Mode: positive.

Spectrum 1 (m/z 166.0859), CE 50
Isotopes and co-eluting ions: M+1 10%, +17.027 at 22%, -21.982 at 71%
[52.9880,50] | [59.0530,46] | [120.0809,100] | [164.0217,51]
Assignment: Likely formula C9H11NO2 ([M+H]+, ion C9H12NO2+). Much of the strong signal is not assigned to this ion. RT 0.3 min.

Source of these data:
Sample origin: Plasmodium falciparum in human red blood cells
MS platform: Thermo Orbitrap Exploris 240
Treatment: vehicle (DMSO)
Material: red blood cells
Time: 8 h
Health: infected
Strain: PfD7-GFP
Run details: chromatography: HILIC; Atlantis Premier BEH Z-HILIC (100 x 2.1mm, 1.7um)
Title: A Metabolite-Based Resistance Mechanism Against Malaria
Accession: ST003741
